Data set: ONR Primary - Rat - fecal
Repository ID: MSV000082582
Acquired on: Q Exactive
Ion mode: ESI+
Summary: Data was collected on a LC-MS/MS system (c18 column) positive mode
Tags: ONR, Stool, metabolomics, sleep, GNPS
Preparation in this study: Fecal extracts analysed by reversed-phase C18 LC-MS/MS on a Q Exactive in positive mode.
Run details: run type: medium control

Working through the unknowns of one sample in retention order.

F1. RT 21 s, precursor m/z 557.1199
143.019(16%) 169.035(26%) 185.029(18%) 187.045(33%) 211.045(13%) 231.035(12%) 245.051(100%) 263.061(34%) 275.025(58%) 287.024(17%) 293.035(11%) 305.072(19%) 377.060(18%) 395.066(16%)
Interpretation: Ranked ion formulas (unconfirmed): C17H25N4O17+ (100% of fragment height). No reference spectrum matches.

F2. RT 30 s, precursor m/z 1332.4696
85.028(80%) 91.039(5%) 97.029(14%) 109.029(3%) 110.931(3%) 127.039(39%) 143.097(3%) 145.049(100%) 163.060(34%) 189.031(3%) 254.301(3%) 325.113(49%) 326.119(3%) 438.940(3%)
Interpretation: Small ions: 163.060 C6H11O5+, 145.049 C6H9O4+, 127.039 C6H7O3+, 97.029 C5H5O2+, 85.028 C4H5O2+. Possible markers: 163.060 (hexose oxonium). Formula: undetermined. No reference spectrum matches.

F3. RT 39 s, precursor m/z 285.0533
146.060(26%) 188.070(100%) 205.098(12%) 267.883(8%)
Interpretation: Ion formula probably C11H13N2O5S+. Confidence 0.55.
Annotated peaks: 146.060 C9H8NO+ (C2H5NO4S lost); 188.070 C11H10NO2+ (H3NO3S lost); 205.098 C11H13N2O2+ (SO3 lost)

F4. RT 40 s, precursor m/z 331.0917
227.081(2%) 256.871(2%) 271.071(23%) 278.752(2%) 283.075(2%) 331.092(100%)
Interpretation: Neutral losses: C2H4O2 to 271.071. Ranked ion formulas (unconfirmed): C16H15N2O6+ (61% of fragment height). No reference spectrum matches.

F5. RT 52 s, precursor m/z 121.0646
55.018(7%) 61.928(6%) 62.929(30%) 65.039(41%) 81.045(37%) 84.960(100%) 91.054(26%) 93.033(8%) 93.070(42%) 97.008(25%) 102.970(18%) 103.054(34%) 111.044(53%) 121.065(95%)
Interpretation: Composition C8H9O+; not identified further. This scan alone may not settle the call.

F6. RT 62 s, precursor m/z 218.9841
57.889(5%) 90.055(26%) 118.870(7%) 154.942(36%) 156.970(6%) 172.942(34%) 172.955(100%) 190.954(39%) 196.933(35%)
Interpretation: Reads as inorganic or metal-containing ion. Confidence 0.65.

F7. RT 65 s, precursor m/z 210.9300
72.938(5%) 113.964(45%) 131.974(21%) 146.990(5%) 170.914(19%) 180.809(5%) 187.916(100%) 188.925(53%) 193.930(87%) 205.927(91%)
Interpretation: Reads as inorganic or metal-containing ion. Confidence 0.80.

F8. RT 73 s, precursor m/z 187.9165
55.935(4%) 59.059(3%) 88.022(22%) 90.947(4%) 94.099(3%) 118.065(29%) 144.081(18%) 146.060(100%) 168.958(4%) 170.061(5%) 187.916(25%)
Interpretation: Formula: undetermined. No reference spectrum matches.
